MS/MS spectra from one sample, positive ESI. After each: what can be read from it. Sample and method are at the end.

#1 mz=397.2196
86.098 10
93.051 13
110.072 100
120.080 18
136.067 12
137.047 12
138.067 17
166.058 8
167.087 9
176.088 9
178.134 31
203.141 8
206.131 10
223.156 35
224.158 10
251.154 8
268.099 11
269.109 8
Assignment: Tentatively CC(C)CC(NC(=O)C(N)Cc1cnc[nH]1)C(=O)NC(CCC(N)=O)C(=O)O or a related isomer (C17H28N6O5, [M+H]+). This scan alone may not settle the call. Estimated probability 0.51. RT = 0.5 min.
Annotated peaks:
223.156 C11H19N4O+
178.134 C10H16N3+
138.067 C6H8N3O+
120.080 C8H10N+
Structure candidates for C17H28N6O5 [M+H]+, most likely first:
CC(C)CC(NC(=O)C(N)Cc1cnc[nH]1)C(=O)NC(CCC(N)=O)C(=O)O 0.09
CCC(C)C(NC(=O)C(N)Cc1cnc[nH]1)C(=O)NC(CCC(N)=O)C(=O)O 0.03
other 0.88

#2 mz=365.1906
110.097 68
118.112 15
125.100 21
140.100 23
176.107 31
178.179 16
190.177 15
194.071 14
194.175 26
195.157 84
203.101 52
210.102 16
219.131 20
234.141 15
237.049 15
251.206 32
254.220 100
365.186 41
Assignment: Neutral losses: C6H10O4 to 219.131. RT = 0.3 min

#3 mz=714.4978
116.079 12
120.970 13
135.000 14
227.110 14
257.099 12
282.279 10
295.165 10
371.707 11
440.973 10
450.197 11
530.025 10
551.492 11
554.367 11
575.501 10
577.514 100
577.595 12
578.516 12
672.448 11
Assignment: Tentatively the lipid PE 32:0 (C37H74NO8P, [M+Na]+). Another ion of the same compound would help confirm this. Estimated probability 0.63. RT = 7.3 min.
Annotated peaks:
577.514 C35H70NaO4+
575.501 C35H68NaO4+
282.279 C18H36NO+

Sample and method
Species named by the depositors: Homo sapiens
Acquired on: maXis
Preparation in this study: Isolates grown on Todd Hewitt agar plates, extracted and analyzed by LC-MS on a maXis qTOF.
Medium: Todd Hewitt agar
Material: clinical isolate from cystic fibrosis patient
Study: CF Strains Todd Hewitt Agar
